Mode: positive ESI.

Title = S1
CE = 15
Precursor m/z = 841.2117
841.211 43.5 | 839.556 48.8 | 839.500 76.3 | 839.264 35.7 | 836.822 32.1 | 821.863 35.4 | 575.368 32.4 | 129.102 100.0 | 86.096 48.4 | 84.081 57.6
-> Unassigned. The spectrum may be mixed. RT = 14.5 min

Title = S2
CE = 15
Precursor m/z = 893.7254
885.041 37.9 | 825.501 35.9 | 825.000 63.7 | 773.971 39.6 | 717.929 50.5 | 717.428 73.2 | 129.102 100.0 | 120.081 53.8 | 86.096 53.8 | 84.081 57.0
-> Reads as multiply charged ion. This ion alone may not settle the call. The spectrum may be mixed. RT = 14.5 min

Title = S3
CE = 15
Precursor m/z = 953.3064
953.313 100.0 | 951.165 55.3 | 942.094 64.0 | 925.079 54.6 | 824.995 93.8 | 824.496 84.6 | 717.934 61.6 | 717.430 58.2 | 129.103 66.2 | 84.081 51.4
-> Reads as multiply charged ion. This ion alone may not settle the call. The spectrum may be mixed. RT = 14.5 min

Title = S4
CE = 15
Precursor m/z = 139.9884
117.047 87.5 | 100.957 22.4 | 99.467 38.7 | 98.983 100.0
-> Reads as inorganic or metal-containing ion. This scan alone may not settle the call. RT = 11.5 min

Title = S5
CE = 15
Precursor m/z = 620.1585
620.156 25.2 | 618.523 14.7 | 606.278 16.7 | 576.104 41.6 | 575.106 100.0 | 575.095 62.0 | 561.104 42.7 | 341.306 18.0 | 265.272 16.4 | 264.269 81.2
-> Mass differences fit C2H7N to 575.095. RT = 12.4 min

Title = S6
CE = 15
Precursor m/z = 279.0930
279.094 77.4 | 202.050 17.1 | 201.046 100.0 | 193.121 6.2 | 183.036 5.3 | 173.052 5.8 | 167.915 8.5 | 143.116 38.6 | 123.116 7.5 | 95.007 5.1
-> [M+H]+ of C18H15OP; best candidate, uncertain: Triphenylphosphine oxide, O=P(c1ccccc1)(c1ccccc1)c1ccccc1. RT = 11.6 min.
Annotated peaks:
  201.046 C12H10OP+ loss of C6H6
  279.094 C18H16OP+ precursor
Structure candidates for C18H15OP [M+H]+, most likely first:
  Triphenylphosphine oxide, O=P(c1ccccc1)(c1ccccc1)c1ccccc1: 62%
  other: 38%

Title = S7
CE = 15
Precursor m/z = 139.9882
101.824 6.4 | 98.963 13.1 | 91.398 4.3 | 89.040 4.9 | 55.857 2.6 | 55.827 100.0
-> Reads as inorganic or metal-containing ion. This scan alone may not settle the call. RT = 11.6 min

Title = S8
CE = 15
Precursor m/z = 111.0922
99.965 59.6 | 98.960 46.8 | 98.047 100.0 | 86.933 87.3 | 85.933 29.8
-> Best ion formula, uncertain: C6H11N2+. This scan alone may not settle the call. Some main peaks are unassigned, so the spectrum may be mixed. RT = 12.8 min

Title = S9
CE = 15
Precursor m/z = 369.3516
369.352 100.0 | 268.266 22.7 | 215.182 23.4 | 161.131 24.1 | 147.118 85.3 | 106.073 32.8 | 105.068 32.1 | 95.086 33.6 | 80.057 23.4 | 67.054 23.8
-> Best ion formula, uncertain: C27H45+. This scan alone may not settle the call. Some main peaks are unassigned, so the spectrum may be mixed. RT = 13.3 min

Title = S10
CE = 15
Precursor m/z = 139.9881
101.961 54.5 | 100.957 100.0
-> Reads as inorganic or metal-containing ion. RT = 11.6 min

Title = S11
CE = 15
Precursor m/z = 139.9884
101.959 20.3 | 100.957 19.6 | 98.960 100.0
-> Reads as inorganic or metal-containing ion. This scan alone may not settle the call. RT = 11.5 min

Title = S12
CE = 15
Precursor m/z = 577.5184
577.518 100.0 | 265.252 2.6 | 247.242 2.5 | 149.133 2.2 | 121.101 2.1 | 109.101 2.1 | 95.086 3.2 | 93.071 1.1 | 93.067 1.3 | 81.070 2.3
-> The ion is C37H69O4+. This scan alone may not settle the call. RT = 14.0 min.
Annotated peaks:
  81.070 C6H9+
  93.071 C7H9+
  95.086 C7H11+
  109.101 C8H13+
  121.101 C9H13+
  149.133 C11H17+
  247.242 C18H31+
  265.252 C18H33O+
  577.518 C37H69O4+ precursor

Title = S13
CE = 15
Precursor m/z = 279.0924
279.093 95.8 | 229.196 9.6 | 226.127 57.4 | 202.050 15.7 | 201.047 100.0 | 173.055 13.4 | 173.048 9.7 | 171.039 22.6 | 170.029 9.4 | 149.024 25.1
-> C18H15OP, seen as [M+H]+; assigned to Triphenylphosphine oxide, O=P(c1ccccc1)(c1ccccc1)c1ccccc1. RT = 12.3 min

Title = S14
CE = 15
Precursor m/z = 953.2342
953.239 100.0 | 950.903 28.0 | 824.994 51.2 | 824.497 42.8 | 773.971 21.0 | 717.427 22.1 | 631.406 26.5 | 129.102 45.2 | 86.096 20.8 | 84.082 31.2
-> Reads as multiply charged ion. This ion alone may not settle the call. The spectrum may be mixed. RT = 14.5 min

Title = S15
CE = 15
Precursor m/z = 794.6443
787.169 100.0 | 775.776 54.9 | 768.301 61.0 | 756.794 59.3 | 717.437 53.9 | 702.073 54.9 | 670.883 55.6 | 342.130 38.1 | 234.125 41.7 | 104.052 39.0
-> Unassigned. The spectrum may be mixed. RT = 14.8 min

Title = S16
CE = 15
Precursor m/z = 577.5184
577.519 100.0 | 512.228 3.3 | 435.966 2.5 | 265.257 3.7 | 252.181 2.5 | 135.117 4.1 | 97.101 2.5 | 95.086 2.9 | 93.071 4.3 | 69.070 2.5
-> The ion is C37H69O4+. This scan alone may not settle the call. RT = 12.9 min

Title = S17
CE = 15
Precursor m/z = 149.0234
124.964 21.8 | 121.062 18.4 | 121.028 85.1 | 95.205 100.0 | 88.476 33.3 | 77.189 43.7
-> Best ion formula, uncertain: C8H5O3+. Some main peaks are unassigned, so the spectrum may be mixed. RT = 12.1 min

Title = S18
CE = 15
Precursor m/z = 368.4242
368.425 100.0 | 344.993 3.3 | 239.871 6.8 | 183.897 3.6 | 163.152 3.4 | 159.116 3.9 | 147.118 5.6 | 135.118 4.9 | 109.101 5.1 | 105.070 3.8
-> Best ion formula, uncertain: C25H54N+. This spectrum alone may not be enough to confirm it. RT = 12.0 min

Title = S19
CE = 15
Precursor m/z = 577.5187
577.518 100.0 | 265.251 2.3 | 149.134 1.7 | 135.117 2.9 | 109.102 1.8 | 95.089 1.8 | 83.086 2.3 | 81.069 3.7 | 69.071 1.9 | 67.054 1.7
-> Best ion formula, uncertain: C37H69O4+. This scan alone may not settle the call. RT = 13.6 min

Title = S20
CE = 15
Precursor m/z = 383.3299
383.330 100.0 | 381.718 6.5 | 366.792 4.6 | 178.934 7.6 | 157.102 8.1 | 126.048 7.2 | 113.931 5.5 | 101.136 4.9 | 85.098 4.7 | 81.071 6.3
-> The ion is C27H43O+. This scan alone may not settle the call. RT = 14.4 min

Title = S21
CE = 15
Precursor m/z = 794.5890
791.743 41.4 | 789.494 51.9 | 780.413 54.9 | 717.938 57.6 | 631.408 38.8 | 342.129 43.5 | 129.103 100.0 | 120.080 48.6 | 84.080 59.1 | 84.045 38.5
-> Reads as multiply charged ion. This ion alone may not settle the call. The spectrum may be mixed. RT = 14.7 min

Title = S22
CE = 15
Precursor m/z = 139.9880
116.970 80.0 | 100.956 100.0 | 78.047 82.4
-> Reads as inorganic or metal-containing ion. This scan alone may not settle the call. RT = 11.7 min

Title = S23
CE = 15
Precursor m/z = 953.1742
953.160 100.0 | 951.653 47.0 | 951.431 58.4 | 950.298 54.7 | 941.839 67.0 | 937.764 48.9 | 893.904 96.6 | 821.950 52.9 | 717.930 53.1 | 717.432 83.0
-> Reads as multiply charged ion. This ion alone may not settle the call. The spectrum may be mixed. RT = 14.4 min

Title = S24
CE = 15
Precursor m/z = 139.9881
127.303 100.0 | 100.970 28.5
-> Reads as inorganic or metal-containing ion. This scan alone may not settle the call. RT = 11.6 min

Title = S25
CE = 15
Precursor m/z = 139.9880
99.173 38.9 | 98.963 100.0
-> Reads as inorganic or metal-containing ion. This scan alone may not settle the call. RT = 11.7 min

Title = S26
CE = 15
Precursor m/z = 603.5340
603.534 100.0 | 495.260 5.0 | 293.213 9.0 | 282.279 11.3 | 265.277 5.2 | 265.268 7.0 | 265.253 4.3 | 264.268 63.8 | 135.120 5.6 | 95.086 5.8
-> Unassigned. RT = 13.8 min

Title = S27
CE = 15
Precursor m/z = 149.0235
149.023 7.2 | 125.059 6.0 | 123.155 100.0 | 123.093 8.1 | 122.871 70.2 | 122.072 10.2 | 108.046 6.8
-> Best ion formula, uncertain: C8H5O3+. This scan alone may not settle the call. Some main peaks are unassigned, so the spectrum may be mixed. RT = 12.2 min

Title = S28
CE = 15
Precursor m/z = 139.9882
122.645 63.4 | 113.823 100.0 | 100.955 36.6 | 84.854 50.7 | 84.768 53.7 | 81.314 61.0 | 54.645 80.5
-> Reads as inorganic or metal-containing ion. This scan alone may not settle the call. RT = 11.5 min

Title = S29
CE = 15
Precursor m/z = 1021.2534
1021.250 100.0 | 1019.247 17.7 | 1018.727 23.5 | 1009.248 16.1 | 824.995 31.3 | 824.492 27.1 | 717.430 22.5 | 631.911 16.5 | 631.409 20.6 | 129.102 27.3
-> Reads as multiply charged ion. This ion alone may not settle the call. The spectrum may be mixed. RT = 14.5 min

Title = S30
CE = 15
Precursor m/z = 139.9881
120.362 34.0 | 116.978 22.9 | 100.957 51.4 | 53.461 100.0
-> Reads as inorganic or metal-containing ion. This scan alone may not settle the call. RT = 11.5 min

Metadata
MS platform: Waters SYNAPT G2-S
